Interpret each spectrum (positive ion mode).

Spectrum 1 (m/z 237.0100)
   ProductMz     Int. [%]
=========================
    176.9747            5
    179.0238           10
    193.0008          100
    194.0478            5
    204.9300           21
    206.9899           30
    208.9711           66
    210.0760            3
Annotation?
Likely inorganic or metal-containing ion. A better scan would help confirm this. (p = 0.69). Eluted at 749 s.

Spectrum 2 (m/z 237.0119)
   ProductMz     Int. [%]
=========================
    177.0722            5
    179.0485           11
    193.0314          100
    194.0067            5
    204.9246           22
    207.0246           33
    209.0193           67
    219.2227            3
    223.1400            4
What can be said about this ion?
Likely inorganic or metal-containing ion. A better scan would help confirm this. (p = 0.78). Eluted at 750 s.

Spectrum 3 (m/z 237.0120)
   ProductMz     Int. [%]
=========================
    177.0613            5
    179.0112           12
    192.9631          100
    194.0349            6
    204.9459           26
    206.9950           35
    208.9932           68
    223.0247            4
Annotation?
Likely inorganic or metal-containing ion. A better scan would help confirm this. (p = 0.76). Eluted at 751 s.

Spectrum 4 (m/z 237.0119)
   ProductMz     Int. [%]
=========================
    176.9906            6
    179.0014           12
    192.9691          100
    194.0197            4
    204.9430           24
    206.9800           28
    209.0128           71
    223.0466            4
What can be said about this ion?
Likely inorganic or metal-containing ion. A better scan would help confirm this. (p = 0.78). Eluted at 752 s.

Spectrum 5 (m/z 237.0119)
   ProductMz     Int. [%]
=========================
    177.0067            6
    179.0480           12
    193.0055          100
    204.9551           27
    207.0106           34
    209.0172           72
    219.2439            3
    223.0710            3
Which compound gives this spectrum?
Likely inorganic or metal-containing ion. A better scan would help confirm this. (p = 0.78). Eluted at 753 s.

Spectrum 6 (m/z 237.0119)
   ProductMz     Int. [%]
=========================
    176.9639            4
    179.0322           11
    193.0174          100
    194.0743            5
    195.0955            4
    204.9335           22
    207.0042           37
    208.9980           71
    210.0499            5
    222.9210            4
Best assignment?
Likely inorganic or metal-containing ion. A better scan would help confirm this. (p = 0.77). Eluted at 754 s.

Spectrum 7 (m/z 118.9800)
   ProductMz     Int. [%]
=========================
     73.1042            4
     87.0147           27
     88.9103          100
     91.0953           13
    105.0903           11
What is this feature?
Likely inorganic or metal-containing ion. A better scan would help confirm this. (p = 0.78). Eluted at 755 s.

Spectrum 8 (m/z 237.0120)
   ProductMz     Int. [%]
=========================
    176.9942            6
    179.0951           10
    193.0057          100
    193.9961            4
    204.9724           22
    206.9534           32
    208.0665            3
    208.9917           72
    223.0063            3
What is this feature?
Likely inorganic or metal-containing ion. A better scan would help confirm this. (p = 0.78). Eluted at 755 s.

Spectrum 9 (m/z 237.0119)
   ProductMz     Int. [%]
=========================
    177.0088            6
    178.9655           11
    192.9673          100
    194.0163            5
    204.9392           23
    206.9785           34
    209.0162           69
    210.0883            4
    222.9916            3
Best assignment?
Likely inorganic or metal-containing ion. A better scan would help confirm this. (p = 0.76). Eluted at 756 s.

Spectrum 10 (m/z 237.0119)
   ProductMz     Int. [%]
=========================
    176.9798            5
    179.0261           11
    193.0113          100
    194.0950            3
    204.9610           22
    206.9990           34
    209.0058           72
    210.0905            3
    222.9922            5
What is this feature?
Likely inorganic or metal-containing ion. A better scan would help confirm this. (p = 0.78). Eluted at 757 s.

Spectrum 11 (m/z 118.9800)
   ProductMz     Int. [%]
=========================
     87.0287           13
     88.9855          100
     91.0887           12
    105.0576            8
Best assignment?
Likely inorganic or metal-containing ion. A better scan would help confirm this. (p = 0.78). Eluted at 757 s.

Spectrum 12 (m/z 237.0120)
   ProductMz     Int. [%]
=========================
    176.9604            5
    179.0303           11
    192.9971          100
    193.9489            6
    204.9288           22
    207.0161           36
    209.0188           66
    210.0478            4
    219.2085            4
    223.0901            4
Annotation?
Likely inorganic or metal-containing ion. A better scan would help confirm this. (p = 0.78). Eluted at 757 s.

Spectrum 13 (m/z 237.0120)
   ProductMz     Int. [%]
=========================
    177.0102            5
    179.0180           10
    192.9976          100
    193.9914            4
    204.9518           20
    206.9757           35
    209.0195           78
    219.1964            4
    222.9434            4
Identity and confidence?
Likely inorganic or metal-containing ion. A better scan would help confirm this. (p = 0.78). Eluted at 759 s.

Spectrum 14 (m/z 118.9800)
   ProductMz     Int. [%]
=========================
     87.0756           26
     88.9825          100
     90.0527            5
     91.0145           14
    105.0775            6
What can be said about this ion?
Likely inorganic or metal-containing ion. A better scan would help confirm this. (p = 0.78). Eluted at 759 s.

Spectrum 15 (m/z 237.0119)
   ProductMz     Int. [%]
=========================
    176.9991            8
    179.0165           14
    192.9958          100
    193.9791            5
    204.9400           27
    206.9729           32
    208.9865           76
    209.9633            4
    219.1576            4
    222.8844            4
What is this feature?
Likely inorganic or metal-containing ion. A better scan would help confirm this. (p = 0.71). Eluted at 759 s.

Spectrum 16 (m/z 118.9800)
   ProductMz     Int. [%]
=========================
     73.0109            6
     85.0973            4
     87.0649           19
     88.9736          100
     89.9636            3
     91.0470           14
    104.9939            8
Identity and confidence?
Likely inorganic or metal-containing ion. A better scan would help confirm this. (p = 0.78). Eluted at 760 s.

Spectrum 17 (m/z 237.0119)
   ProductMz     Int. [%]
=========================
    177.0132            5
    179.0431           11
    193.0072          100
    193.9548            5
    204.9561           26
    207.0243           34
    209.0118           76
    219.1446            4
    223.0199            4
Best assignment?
Likely inorganic or metal-containing ion. A better scan would help confirm this. (p = 0.78). Eluted at 760 s.

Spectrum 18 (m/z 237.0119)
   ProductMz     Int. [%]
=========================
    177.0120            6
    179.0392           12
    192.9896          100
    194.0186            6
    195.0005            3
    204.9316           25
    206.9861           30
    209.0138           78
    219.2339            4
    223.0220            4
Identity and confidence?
Likely inorganic or metal-containing ion. A better scan would help confirm this. (p = 0.75). Eluted at 761 s.

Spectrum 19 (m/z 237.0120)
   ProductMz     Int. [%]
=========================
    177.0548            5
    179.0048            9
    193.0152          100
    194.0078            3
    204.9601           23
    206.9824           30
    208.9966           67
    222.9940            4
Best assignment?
Likely inorganic or metal-containing ion. A better scan would help confirm this. (p = 0.78). Eluted at 762 s.

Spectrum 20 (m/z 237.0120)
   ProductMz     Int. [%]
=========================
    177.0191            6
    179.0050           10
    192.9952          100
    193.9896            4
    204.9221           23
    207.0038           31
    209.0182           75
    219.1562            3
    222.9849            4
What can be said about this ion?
Likely inorganic or metal-containing ion. A better scan would help confirm this. (p = 0.78). Eluted at 763 s.

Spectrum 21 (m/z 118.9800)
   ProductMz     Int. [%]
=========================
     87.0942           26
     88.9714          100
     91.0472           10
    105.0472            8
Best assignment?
Likely inorganic or metal-containing ion. A better scan would help confirm this. (p = 0.78). Eluted at 764 s.

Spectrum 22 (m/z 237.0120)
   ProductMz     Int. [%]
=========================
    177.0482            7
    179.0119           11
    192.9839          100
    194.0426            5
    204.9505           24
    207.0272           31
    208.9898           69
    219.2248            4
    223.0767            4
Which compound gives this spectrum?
Likely inorganic or metal-containing ion. A better scan would help confirm this. (p = 0.73). Eluted at 764 s.

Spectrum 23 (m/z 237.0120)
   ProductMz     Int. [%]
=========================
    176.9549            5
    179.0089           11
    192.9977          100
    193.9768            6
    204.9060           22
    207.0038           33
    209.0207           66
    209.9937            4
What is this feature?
Likely inorganic or metal-containing ion. A better scan would help confirm this. (p = 0.78). Eluted at 765 s.

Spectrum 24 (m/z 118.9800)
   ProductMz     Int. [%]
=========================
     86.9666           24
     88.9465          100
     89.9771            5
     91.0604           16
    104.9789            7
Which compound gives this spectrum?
Likely inorganic or metal-containing ion. (p = 0.65). Eluted at 765 s.

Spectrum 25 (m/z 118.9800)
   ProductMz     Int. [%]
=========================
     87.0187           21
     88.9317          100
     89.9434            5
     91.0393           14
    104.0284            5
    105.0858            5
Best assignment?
Likely inorganic or metal-containing ion. A better scan would help confirm this. (p = 0.78). Eluted at 767 s.

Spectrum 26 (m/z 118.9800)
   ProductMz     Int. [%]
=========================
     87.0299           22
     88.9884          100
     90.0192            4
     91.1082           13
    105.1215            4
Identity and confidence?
Likely inorganic or metal-containing ion. A better scan would help confirm this. (p = 0.77). Eluted at 771 s.

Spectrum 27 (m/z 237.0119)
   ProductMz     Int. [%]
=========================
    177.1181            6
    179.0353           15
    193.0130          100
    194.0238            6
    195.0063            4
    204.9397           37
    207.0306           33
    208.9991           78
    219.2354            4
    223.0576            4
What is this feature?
Likely inorganic or metal-containing ion. A better scan would help confirm this. (p = 0.78). Eluted at 777 s.

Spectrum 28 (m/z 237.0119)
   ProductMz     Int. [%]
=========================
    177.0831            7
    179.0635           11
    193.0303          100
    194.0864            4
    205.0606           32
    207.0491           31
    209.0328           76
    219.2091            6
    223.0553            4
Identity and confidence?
Likely inorganic or metal-containing ion. A better scan would help confirm this. (p = 0.78). Eluted at 778 s.

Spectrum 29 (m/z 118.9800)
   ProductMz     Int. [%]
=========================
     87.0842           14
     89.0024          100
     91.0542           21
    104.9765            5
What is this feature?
Likely inorganic or metal-containing ion. A better scan would help confirm this. (p = 0.78). Eluted at 780 s.

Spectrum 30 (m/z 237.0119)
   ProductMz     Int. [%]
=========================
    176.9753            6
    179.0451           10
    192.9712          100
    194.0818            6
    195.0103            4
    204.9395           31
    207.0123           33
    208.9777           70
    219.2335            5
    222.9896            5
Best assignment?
Likely inorganic or metal-containing ion. (p = 0.80). Eluted at 780 s.

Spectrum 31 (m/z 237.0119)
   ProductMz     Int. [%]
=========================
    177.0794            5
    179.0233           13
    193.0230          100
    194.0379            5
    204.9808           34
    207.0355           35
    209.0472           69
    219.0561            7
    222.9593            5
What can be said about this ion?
Likely inorganic or metal-containing ion. A better scan would help confirm this. (p = 0.78). Eluted at 781 s.

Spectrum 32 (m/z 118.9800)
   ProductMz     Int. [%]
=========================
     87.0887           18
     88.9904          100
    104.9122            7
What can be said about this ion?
Likely inorganic or metal-containing ion. A better scan would help confirm this. (p = 0.78). Eluted at 781 s.

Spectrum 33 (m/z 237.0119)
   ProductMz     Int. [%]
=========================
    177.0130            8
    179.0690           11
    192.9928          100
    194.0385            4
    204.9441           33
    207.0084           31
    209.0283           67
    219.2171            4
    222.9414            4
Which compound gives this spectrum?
Likely inorganic or metal-containing ion. A better scan would help confirm this. (p = 0.78). Eluted at 782 s.

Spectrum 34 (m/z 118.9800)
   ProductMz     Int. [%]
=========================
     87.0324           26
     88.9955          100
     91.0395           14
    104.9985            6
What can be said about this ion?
Likely inorganic or metal-containing ion. A better scan would help confirm this. (p = 0.78). Eluted at 783 s.

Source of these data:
Organism: Homo sapiens
Acquired on: LTQ Orbitrap Velos (Thermo Scientific)
Study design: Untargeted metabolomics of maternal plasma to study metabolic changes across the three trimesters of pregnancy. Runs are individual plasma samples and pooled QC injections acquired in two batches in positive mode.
Material: maternal plasma
Study: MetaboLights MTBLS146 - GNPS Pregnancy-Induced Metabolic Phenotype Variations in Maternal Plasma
Keywords: Homo sapiens
MassIVE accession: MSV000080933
